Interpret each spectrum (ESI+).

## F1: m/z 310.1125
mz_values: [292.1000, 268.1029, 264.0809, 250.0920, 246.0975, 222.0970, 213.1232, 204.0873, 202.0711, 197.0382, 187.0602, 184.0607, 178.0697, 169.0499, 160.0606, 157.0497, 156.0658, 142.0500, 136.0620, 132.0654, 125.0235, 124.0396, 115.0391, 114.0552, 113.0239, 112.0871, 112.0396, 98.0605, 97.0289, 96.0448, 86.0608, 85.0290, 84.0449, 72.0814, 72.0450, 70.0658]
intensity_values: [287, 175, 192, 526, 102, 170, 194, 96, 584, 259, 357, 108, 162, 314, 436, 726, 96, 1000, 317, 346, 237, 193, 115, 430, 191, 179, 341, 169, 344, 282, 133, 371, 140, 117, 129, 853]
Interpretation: Ion C11H20NO9+, likely [M+H]+ of C11H19NO9; structure open. (p = 0.90). RT = 5.3 min.
Assigned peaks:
  268.1029 C9H18NO8+ (loss of C2H2O)
  250.0920 C9H16NO7+ (loss of C2H4O2)
  246.0975 C10H16NO6+ (loss of CH2O2 + H2O)
  222.0970 C8H16NO6+ (loss of C3H4O3)
  204.0873 C8H14NO5+
  202.0711 C8H12NO5+
  187.0602 C8H11O5+
  184.0607 C8H10NO4+
  169.0499 C8H9O4+
  160.0606 C6H10NO4+
  157.0497 C7H9O4+
  156.0658 C7H10NO3+
  142.0500 C6H8NO3+
  132.0654 C5H10NO3+
  125.0235 C6H5O3+
  124.0396 C6H6NO2+
  115.0391 C5H7O3+
  114.0552 C5H8NO2+
  113.0239 C5H5O3+
  112.0396 C5H6NO2+
  98.0605 C5H8NO+
  97.0289 C5H5O2+
  96.0448 C5H6NO+
  86.0608 C4H8NO+
  85.0290 C4H5O2+
  84.0449 C4H6NO+
  72.0814 C4H10N+
  72.0450 C3H6NO+
  70.0658 C4H8N+

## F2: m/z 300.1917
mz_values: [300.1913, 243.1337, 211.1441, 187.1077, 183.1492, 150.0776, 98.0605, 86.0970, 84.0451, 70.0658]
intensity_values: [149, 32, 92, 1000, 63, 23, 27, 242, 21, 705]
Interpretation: Ion C14H26N3O4+, likely [M+H]+ of C14H25N3O4; structure open. Likely class: Carboxylic acids and derivatives. (p = 1.00). RT = 5.4 min.
Possible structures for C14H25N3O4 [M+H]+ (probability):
  Ile-Pro-Ala, CCC(C)C(N)C(=O)N1CCCC1C(=O)NC(C)C(=O)O, p=0.16
  Leu-Pro-Ala, CC(C)CC(N)C(=O)N1CCCC1C(=O)NC(C)C(=O)O, p=0.11
  other, p=0.73
Assigned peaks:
  300.1913 C14H26N3O4+ precursor
  211.1441 C11H19N2O2+ (loss of C3H7NO2)
  187.1077 C8H15N2O3+
  183.1492 C10H19N2O+
  86.0970 C5H12N+
  70.0658 C4H8N+

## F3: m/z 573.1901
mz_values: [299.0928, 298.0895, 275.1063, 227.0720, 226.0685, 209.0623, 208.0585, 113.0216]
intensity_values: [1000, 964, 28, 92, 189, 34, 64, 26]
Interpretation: Ion C22H34N2NaO14+, likely [2M+Na]+ of C11H17NO7; structure open. This ion alone may not settle the call. (p = 0.81). RT = 5.2 min.
Assigned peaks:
  298.0895 C11H17NNaO7+
  226.0685 C8H13NNaO5+
  208.0585 C8H11NNaO4+

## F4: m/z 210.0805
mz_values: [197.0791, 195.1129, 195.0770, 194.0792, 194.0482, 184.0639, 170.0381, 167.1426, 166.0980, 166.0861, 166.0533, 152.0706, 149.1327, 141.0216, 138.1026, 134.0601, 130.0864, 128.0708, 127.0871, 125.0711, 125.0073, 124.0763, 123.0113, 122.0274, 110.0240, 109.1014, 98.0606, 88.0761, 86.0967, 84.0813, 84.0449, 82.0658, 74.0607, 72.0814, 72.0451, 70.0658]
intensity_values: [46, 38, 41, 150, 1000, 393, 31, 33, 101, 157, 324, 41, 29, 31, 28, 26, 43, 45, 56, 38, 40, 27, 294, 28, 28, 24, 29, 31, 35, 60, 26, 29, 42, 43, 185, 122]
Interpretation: Fragments with one fitting formula: 84.0813 C5H10N+. No formula scored well. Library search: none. RT = 5.9 min

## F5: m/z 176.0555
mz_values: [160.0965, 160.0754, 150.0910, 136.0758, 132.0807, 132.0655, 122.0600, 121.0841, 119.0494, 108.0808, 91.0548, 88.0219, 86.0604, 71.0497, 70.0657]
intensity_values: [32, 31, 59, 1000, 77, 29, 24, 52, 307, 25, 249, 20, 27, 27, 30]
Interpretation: Tentative composition C6H10NO5+. A better scan would help confirm this. Some main peaks are unassigned, so the spectrum may be mixed. RT = 6.2 min

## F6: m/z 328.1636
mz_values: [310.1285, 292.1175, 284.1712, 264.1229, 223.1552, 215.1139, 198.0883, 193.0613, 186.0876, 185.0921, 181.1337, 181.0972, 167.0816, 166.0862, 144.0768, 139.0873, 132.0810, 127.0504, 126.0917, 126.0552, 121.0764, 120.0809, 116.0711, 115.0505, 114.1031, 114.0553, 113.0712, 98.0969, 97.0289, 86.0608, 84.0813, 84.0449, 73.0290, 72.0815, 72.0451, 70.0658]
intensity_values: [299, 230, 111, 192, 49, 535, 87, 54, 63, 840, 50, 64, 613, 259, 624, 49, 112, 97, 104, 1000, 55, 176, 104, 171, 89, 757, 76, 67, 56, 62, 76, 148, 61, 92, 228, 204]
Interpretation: Fragments with one fitting formula: 167.0816 C8H11N2O2+, 144.0768 C5H10N3O2+, 132.0810 C9H10N+, 127.0504 C5H7N2O2+, 126.0917 C7H12NO+, 126.0552 C6H8NO2+, 121.0764 C7H9N2+, 120.0809 C8H10N+, 116.0711 C5H10NO2+, 115.0505 C4H7N2O2+, 114.1031 C5H12N3+, 114.0553 C5H8NO2+, 113.0712 C5H9N2O+, 98.0969 C6H12N+, 97.0289 C5H5O2+, 84.0813 C5H10N+, 84.0449 C4H6NO+, 73.0290 C3H5O2+. No formula scored well. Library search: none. RT = 5.0 min

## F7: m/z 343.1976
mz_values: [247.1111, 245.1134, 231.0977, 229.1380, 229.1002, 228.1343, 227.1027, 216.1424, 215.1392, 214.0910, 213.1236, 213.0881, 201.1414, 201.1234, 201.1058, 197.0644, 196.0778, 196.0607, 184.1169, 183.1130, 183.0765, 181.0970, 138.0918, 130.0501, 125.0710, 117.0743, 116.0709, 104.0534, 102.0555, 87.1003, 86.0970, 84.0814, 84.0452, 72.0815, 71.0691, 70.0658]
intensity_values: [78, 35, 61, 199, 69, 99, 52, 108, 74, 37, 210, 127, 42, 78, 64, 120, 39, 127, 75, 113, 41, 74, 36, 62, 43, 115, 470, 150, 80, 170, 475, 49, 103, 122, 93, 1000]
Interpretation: Tentative composition C15H27N4O5+. This spectrum alone may not be enough to confirm it. (p = 0.68). RT = 5.6 min.
Assigned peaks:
  231.0977 C9H15N2O5+
  228.1343 C10H18N3O3+
  227.1027 C10H15N2O4+
  215.1392 C10H19N2O3+
  213.1236 C10H17N2O3+
  213.0881 C9H13N2O4+
  201.1234 C9H17N2O3+
  196.0607 C9H10NO4+
  183.1130 C9H15N2O2+
  183.0765 C8H11N2O3+
  181.0970 C9H13N2O2+
  130.0501 C5H8NO3+
  125.0710 C6H9N2O+
  116.0709 C5H10NO2+
  102.0555 C4H8NO2+
  86.0970 C5H12N+
  84.0814 C5H10N+
  84.0452 C4H6NO+
  72.0815 C4H10N+
  70.0658 C4H8N+

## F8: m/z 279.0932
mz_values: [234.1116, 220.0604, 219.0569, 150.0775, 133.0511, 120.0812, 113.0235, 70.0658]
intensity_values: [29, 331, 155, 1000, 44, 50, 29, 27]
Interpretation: Tentative composition C18H16OP+. This spectrum alone may not be enough to confirm it. Some main peaks are unassigned, so the spectrum may be mixed. RT = 5.6 min

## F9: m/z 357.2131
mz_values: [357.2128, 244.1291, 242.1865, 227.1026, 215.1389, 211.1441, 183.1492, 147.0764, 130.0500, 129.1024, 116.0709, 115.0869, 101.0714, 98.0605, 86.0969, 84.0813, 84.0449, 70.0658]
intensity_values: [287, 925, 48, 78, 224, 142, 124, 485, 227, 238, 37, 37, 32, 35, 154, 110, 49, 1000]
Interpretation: Tentatively Ile-Pro-Gln, CCC(C)C(N)C(=O)N1CCCC1C(=O)NC(CCC(N)=O)C(=O)O or a related isomer (C16H28N4O5, [M+H]+). (p = 0.52). RT = 5.3 min.
Possible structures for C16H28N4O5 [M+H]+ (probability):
  Leu-Pro-Gln, CC(C)CC(N)C(=O)N1CCCC1C(=O)NC(CCC(N)=O)C(=O)O, p=0.24
  Ile-Pro-Gln, CCC(C)C(N)C(=O)N1CCCC1C(=O)NC(CCC(N)=O)C(=O)O, p=0.15
  other, p=0.61
Assigned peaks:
  357.2128 C16H29N4O5+ precursor
  244.1291 C10H18N3O4+
  242.1865 C12H24N3O2+
  227.1026 C10H15N2O4+
  215.1389 C10H19N2O3+
  211.1441 C11H19N2O2+
  183.1492 C10H19N2O+
  147.0764 C5H11N2O3+
  130.0500 C5H8NO3+
  129.1024 C6H13N2O+
  86.0969 C5H12N+
  84.0813 C5H10N+
  84.0449 C4H6NO+
  70.0658 C4H8N+

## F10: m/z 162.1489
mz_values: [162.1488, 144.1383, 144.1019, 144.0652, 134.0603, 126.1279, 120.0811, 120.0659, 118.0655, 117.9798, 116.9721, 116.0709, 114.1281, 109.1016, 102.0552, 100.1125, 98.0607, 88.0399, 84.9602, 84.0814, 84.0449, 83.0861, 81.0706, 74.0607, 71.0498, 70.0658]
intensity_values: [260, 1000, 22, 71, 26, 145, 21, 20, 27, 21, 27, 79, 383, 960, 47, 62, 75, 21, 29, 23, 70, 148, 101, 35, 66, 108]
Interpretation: Ion C8H20NO2+, likely [M+H]+ of C8H19NO2; structure open. (p = 0.87). RT = 5.3 min.
Assigned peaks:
  162.1488 C8H20NO2+ precursor
  144.1383 C8H18NO+ (loss of H2O)
  126.1279 C8H16N+ (loss of 2 H2O)
  114.1281 C7H16N+ (loss of CH4O2)
  109.1016 C8H13+ (loss of 2 H2O + NH3)
  100.1125 C6H14N+ (loss of C2H6O2)
  83.0861 C6H11+ (loss of C2H9NO2)
  81.0706 C6H9+ (loss of C2H11NO2)
  71.0498 C4H7O+ (loss of C4H13NO)
  70.0658 C4H8N+ (loss of C4H12O2)

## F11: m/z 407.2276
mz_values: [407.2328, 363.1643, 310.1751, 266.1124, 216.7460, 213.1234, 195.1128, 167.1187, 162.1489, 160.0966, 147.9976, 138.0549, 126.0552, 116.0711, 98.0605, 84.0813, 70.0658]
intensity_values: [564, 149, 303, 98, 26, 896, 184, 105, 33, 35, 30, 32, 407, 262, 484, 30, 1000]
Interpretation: Fragments with one fitting formula: 126.0552 C6H8NO2+, 116.0711 C5H10NO2+, 98.0605 C5H8NO+. No formula scored well. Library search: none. RT = 5.1 min

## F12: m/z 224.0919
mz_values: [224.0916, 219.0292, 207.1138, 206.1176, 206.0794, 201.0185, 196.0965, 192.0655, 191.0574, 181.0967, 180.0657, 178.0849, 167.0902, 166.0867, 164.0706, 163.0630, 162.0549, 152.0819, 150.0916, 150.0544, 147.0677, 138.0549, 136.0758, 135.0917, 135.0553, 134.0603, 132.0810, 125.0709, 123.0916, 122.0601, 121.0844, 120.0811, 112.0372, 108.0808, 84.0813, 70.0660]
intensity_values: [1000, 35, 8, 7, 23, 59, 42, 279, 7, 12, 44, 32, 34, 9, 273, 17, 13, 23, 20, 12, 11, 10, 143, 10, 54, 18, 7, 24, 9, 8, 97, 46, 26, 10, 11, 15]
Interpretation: Ion C11H14NO4+, likely [M+H]+ of C11H13NO4; structure open. (p = 0.77). RT = 6.2 min.
Assigned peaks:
  224.0916 C11H14NO4+ precursor
  196.0965 C10H14NO3+ (loss of CO)
  192.0655 C10H10NO3+ (loss of CH4O)
  180.0657 C9H10NO3+ (loss of C2H4O)
  164.0706 C9H10NO2+ (loss of C2H4O2)
  162.0549 C9H8NO2+ (loss of C2H6O2)
  150.0916 C9H12NO+ (loss of C2H2O3)
  150.0544 C8H8NO2+ (loss of C3H6O2)
  136.0758 C8H10NO+ (loss of C3H4O3)
  134.0603 C8H8NO+ (loss of C3H6O3)
  120.0811 C8H10N+
  84.0813 C5H10N+
  70.0660 C4H8N+

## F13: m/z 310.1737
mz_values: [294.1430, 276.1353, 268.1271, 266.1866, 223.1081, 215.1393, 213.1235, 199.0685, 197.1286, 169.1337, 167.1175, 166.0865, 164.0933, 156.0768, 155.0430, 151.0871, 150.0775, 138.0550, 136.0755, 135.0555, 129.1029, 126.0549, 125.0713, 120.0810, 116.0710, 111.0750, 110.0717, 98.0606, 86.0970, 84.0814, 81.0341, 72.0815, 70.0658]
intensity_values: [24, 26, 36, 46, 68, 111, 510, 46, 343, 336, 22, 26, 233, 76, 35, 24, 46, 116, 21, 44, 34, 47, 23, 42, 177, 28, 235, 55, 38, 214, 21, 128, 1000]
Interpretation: Tentative composition C13H25N3NaO4+. This ion alone may not settle the call. (p = 0.61). RT = 6.1 min.
Assigned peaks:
  223.1081 C11H15N2O3+ (loss of C2H10NNaO)
  215.1393 C10H19N2O3+ (loss of C3H6NNaO)
  213.1235 C10H17N2O3+ (loss of C3H8NNaO)
  199.0685 C6H12N2NaO4+
  197.1286 C10H17N2O2+
  169.1337 C9H17N2O+
  156.0768 C6H10N3O2+
  138.0550 C7H8NO2+
  135.0555 C7H7N2O+
  126.0549 C6H8NO2+
  120.0810 C8H10N+
  116.0710 C5H10NO2+
  110.0717 C5H8N3+
  98.0606 C5H8NO+
  84.0814 C5H10N+
  72.0815 C4H10N+
  70.0658 C4H8N+

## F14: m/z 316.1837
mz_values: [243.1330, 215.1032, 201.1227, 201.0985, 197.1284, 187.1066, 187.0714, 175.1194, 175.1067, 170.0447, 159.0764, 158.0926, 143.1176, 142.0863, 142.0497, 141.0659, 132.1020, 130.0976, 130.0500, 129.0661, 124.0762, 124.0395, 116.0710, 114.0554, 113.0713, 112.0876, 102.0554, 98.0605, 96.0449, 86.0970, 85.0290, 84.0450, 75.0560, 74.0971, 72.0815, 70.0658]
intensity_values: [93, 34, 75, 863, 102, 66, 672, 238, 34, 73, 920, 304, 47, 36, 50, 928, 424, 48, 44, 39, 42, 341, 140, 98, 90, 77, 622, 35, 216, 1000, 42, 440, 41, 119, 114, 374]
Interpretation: Fragments with one fitting formula: 132.1020 C6H14NO2+, 116.0710 C5H10NO2+, 114.0554 C5H8NO2+, 113.0713 C5H9N2O+, 102.0554 C4H8NO2+, 96.0449 C5H6NO+, 86.0970 C5H12N+. No formula scored well. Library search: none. RT = 4.8 min

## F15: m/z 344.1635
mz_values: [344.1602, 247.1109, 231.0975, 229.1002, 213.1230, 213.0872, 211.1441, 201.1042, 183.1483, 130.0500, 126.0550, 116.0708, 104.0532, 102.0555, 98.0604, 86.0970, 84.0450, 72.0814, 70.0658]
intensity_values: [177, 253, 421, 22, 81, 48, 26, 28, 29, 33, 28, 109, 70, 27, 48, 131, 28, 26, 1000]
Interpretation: Tentatively Met-Pro-Pro, CSCCC(N)C(=O)N1CCCC1C(=O)N1CCCC1C(=O)O or a related isomer (C15H25N3O4S, [M+H]+). Likely class: Polypeptides. (p = 0.52). RT = 6.0 min.
Possible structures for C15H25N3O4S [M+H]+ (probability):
  Met-Pro-Pro, CSCCC(N)C(=O)N1CCCC1C(=O)N1CCCC1C(=O)O, p=0.43
  other, p=0.57
Assigned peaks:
  344.1602 C15H26N3O4S+ precursor
  247.1109 C10H19N2O3S+ (loss of C5H7NO)
  213.1230 C10H17N2O3+
  213.0872 C9H13N2O4+
  116.0708 C5H10NO2+
  104.0532 C4H10NS+
  98.0604 C5H8NO+
  86.0970 C5H12N+
  70.0658 C4H8N+

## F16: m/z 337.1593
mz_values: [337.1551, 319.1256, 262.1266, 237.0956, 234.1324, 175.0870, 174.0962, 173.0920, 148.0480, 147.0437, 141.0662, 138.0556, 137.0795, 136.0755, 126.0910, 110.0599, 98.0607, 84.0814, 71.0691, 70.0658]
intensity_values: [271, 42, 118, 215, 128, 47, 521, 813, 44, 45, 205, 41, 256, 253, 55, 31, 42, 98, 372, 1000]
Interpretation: Losses from the precursor: C2H5NO2 to 262.1266. Fragments with one fitting formula: 173.0920 C7H13N2O3+, 141.0662 C6H9N2O2+, 136.0755 C8H10NO+, 84.0814 C5H10N+. No formula scored well. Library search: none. RT = 5.4 min

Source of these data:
Source: Streptomyces clavuligerus
Mass spectrometer: Q Exactive
Run details: extract: methanol; genotype: nocE overexpression
Project: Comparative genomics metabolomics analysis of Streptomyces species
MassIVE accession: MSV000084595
